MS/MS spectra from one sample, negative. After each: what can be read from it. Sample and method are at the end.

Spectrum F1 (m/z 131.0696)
m/z 131.070|86.1 C6H11O3- precursor; 118.229|16.1; 114.607|14.9; 85.064|100.0 C5H9O- (CH2O2 lost); 81.293|14.1; 61.184|15.5; 55.329|15.4
Call: The ion is C6H11O3-. Likely class: Fatty Acyls. A better scan would help confirm this. (p = 0.96). RT 1.8 min. Energy setting: 30.

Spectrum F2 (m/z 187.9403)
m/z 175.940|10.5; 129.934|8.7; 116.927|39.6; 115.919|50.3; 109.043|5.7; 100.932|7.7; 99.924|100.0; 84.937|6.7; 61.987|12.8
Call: Reads as inorganic or metal-containing ion. (p = 0.80). RT 1.9 min. Energy setting: 30.

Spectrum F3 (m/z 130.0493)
m/z 120.802|18.3; 98.173|15.5; 93.591|15.6; 88.237|14.4; 88.039|22.9 C3H6NO2- (C2H2O lost); 76.320|15.8; 67.282|15.9; 58.028|100.0 C2H4NO- (C3H4O2 lost); 56.473|17.8
Call: [M-H]- of C5H9NO3; best candidate, uncertain: N-Acetyl-beta-alanine, CC(=O)NCCC(=O)O. Likely class: Carboxylic acids and derivatives. (p = 0.67). RT 2.9 min. Energy setting: 30.
Candidates for C5H9NO3 [M-H]-, with the chance of each: N-Acetyl-beta-alanine, CC(=O)NCCC(=O)O, p=67%; N-acetylalanine, CC(=O)NC(C)C(=O)O, p=3%; other, p=30%

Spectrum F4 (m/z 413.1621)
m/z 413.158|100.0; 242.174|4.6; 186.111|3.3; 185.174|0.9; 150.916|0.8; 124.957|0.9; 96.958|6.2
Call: Tentative composition C20H29O7S-. This ion alone may not settle the call. RT 1.5 min. Energy setting: 30.

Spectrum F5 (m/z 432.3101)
m/z 432.310|100.0 C26H42NO4- precursor; 388.321|3.2 C25H42NO2- (CO2 lost); 74.023|40.9 C2H4NO2- glycinate
Call: [M-H]- of C26H43NO4, probably Glycolithocholic acid, CC(CCC(=O)NCC(=O)O)C1CCC2C3CCC4CC(O)CCC4(C)C3CCC12C. Likely class: Steroids and steroid derivatives. (p = 0.74). RT 2.2 min. Energy setting: 30.
Candidates for C26H43NO4 [M-H]-, with the chance of each: Glycolithocholic acid, CC(CCC(=O)NCC(=O)O)C1CCC2C3CCC4CC(O)CCC4(C)C3CCC12C, p=74%; other, p=26%

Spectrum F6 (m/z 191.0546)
m/z 191.054|100.0 C7H11O6- precursor; 129.018|1.6 C5H5O4- (C2H6O2 lost); 127.038|1.4 C6H7O3- (CH2O2 + H2O lost); 111.044|1.4 C6H7O2- (CH4O4 lost); 111.007|7.3 C5H3O3- (C2H8O3 lost); 102.947|2.9; 87.007|2.6 C3H3O3-; 85.028|9.2 C4H5O2-
Call: [M-H]- of C7H12O6; probably Quinic acid, O=C(O)C1(O)CC(O)C(O)C(O)C1 or a near isomer. Likely class: Organooxygen compounds. (p = 0.77). RT 1.6 min. Energy setting: 30.
Candidates for C7H12O6 [M-H]-, with the chance of each: Quinic acid, O=C(O)C1(O)CC(O)C(O)C(O)C1, p=41%; 2,4,5-trihydroxy-6-methyloxane-2-carboxylic acid, CC1OC(O)(C(=O)O)CC(O)C1O, p=5%; other, p=54%

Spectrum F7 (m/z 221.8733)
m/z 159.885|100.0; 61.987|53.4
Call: Reads as inorganic or metal-containing ion. (p = 0.65). RT 2.3 min. Energy setting: 30.

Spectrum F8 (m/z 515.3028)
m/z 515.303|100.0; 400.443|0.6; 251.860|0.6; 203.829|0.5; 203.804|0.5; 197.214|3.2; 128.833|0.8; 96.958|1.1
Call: The ion is C27H47O7S-. A better scan would help confirm this. RT 2.8 min. Energy setting: 30.

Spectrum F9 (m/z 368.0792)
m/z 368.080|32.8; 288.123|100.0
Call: Ranked ion formulas (unconfirmed): C16H18NO7S- (93% of fragment height). Top candidate: [M-H]- of C16H19NO7S. Losses from the precursor: SO3 to 288.123. RT 1.4 min. Energy setting: 30.

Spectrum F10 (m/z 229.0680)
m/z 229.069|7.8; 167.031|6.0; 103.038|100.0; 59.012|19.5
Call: Fragments with one fitting formula: 103.038 C4H7O3-, 59.012 C2H3O2-. RT 1.9 min. Energy setting: 30.

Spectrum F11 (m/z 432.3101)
m/z 432.310|100.0 C26H42NO4- precursor; 388.321|3.0 C25H42NO2- (CO2 lost); 197.795|1.8; 74.023|41.2 C2H4NO2-
Call: [M-H]- of C26H43NO4; probably Glycolithocholic acid, CC(CCC(=O)NCC(=O)O)C1CCC2C3CCC4CC(O)CCC4(C)C3CCC12C or a near isomer. Likely class: Steroids and steroid derivatives. (p = 0.75). RT 2.6 min. Energy setting: 30.
Candidates for C26H43NO4 [M-H]-, with the chance of each: Glycolithocholic acid, CC(CCC(=O)NCC(=O)O)C1CCC2C3CCC4CC(O)CCC4(C)C3CCC12C, p=21%; CC(CC(O)C(=O)NCC(=O)O)C1CCC2C3CCC4CCCCC4(C)C3CCC12C, p=7%; other, p=72%

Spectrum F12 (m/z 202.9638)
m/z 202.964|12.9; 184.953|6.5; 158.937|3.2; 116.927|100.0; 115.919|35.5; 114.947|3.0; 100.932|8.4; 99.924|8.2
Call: Reads as inorganic or metal-containing ion. (p = 0.80). RT 1.9 min. Energy setting: 30.

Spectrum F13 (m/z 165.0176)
m/z 165.018|10.0 C8H5O4- precursor; 121.028|100.0 C7H5O2- (CO2 lost)
Call: Ion C8H5O4-, likely [M-H]- of C8H6O4; structure open. A better scan would help confirm this. (p = 0.87). RT 1.5 min. Energy setting: 30.

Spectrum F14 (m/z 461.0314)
m/z 230.011|100.0; 150.054|27.4 C8H8NO2-
Call: The ion is C16H17N2O10S2-. (p = 0.99). RT 1.5 min. Energy setting: 30.

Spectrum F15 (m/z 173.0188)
m/z 173.019|39.6 C5H5N2O5- precursor; 154.945|5.6; 140.992|4.0 C4HN2O4- (CH4O lost); 138.859|4.0; 136.861|5.3; 129.090|51.3; 112.998|100.0 C3HN2O3- (C2H4O2 lost); 104.032|3.2; 102.018|6.4 C3H4NO3- (C2HNO2 lost); 97.987|7.0 C3NO3- (C2H5NO2 lost); 97.003|34.6 C3HN2O2- (C2H4O3 lost); 60.982|3.2
Call: Tentative composition C5H5N2O5-. (p = 0.69). RT 1.9 min. Energy setting: 30.

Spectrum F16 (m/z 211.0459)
m/z 211.046|14.1 C7H7N4O4- precursor; 183.051|100.0 C6H7N4O3- (CO lost); 175.929|3.5; 155.056|6.1 C5H7N4O2- (C2O2 lost); 140.045|32.9 C5H6N3O2- (C2HNO2 lost); 126.029|29.8 C4H4N3O2- (C3H3NO2 lost); 113.034|16.8 C4H5N2O2- (C3H2N2O2 lost); 85.039|20.7 C3H5N2O-; 50.036|3.5
Call: Ion C7H7N4O4-, likely [M-H]- of C7H8N4O4; structure open. (p = 0.78). RT 2.4 min. Energy setting: 30.

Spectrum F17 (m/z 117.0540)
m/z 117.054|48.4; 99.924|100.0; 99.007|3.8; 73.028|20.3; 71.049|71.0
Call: The ion is C5H9O3-. The spectrum may be mixed. RT 2.9 min. Energy setting: 30.

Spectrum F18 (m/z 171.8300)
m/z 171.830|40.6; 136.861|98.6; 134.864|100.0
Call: Reads as inorganic or metal-containing ion. A better scan would help confirm this. (p = 0.78). RT 2.7 min. Energy setting: 30.

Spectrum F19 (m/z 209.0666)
m/z 209.066|100.0 C8H9N4O3- precursor; 199.873|1.2; 194.043|24.1; 137.021|1.5; 124.050|2.2 C5H6N3O- (C3H3NO2 lost); 53.035|1.1
Call: [M-H]- of C8H10N4O3, probably 1,3,7-trimethyluric acid, Cn1c(=O)c2c(nc(O)n2C)n(C)c1=O. Likely class: Imidazopyrimidines. (p = 0.75). RT 2.0 min. Energy setting: 30.
Candidates for C8H10N4O3 [M-H]-, with the chance of each: 1,3,7-trimethyluric acid, Cn1c(=O)c2c(nc(O)n2C)n(C)c1=O, p=75%; 1,7,9-trimethyl-3H-purine-2,6,8-trione, Cn1c(=O)[nH]c2c(c1=O)n(C)c(=O)n2C, p=4%; 1,3,9-trimethyluric acid, Cn1c(=O)c2[nH]c(=O)n(C)c2n(C)c1=O, p=3%; other, p=18%

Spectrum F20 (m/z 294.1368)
m/z 294.137|100.0 C12H24NO5S- precursor; 262.297|2.9; 96.958|37.0 HO4S-; 91.990|3.4; 69.949|2.9
Call: Ion C12H24NO5S-, likely [M-H]- of C12H25NO5S; structure open. A better scan would help confirm this. (p = 0.75). RT 1.5 min. Energy setting: 30.

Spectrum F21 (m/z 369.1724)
m/z 369.172|100.0 C19H29O5S- precursor; 292.835|0.6; 289.126|11.1; 96.958|14.8 HO4S-; 91.057|0.6; 65.889|0.5
Call: Tentative composition C19H29O5S-. (p = 0.54). RT 1.4 min. Energy setting: 30.
Candidates for C19H30O5S [M-H]-, with the chance of each: epiandrosterone sulfate, CC12CCC3C(CCC4CC(OS(=O)(=O)O)CCC43C)C1CCC2=O, p=38%; other, p=62%

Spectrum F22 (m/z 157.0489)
m/z 157.048|11.0 C7H9O4- precursor; 113.059|100.0 C6H9O2- (CO2 lost)
Call: Ion C7H9O4-, likely [M-H]- of C7H10O4; structure open. A better scan would help confirm this. (p = 0.92). RT 1.4 min. Energy setting: 30.

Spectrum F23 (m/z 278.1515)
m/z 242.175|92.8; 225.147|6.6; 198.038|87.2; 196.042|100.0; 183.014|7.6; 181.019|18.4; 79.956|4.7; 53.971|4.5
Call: Tentative composition C13H25ClNO3-. A better scan would help confirm this. Some main peaks are unassigned, so the spectrum may be mixed. RT 1.4 min. Energy setting: 30.

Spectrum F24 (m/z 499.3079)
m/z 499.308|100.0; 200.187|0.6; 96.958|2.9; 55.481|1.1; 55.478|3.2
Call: The ion is C27H47O6S-. A better scan would help confirm this. RT 1.5 min. Energy setting: 30.

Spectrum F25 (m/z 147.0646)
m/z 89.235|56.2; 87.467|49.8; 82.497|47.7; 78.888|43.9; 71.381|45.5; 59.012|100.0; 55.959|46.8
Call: Tentative composition C6H11O4-. Some main peaks are unassigned, so the spectrum may be mixed. RT 2.8 min. Energy setting: 30.

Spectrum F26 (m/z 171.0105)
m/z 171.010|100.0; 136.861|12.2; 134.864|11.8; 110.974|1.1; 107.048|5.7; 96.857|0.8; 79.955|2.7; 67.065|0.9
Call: The ion is C7H7O3S-. RT 2.1 min. Energy setting: 30.

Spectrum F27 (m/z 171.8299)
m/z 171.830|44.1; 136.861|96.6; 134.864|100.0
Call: Reads as inorganic or metal-containing ion. A better scan would help confirm this. (p = 0.78). RT 2.0 min. Energy setting: 30.

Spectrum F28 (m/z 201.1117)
m/z 201.112|100.0 C10H17O4- precursor; 183.101|41.0 C10H15O3- (H2O lost); 139.111|86.4 C9H15O- (CH2O3 lost)
Call: [M-H]- of C10H18O4, probably Sebacic acid, O=C(O)CCCCCCCCC(=O)O. Likely class: Fatty Acyls. (p = 0.82). RT 1.5 min. Energy setting: 30.
Candidates for C10H18O4 [M-H]-, with the chance of each: Sebacic acid, O=C(O)CCCCCCCCC(=O)O, p=82%; other, p=18%

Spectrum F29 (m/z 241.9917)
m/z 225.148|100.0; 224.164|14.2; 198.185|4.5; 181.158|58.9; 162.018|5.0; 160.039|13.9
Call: Tentative composition C9H6NO5S-. The selected precursor is its M+2 isotope peak. The spectrum may be mixed. RT 1.4 min. Energy setting: 30.

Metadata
Organism or sample type: Homo sapiens
MS platform: Thermo Q Exactive Plus Orbitrap
Study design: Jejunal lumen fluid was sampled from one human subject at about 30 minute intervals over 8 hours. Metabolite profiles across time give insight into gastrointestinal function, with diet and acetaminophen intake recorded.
Time: time point 17
Method: HILIC, negative mode
Material: jejunum lumen supernatant
Run details: factor: Time point 17
Project: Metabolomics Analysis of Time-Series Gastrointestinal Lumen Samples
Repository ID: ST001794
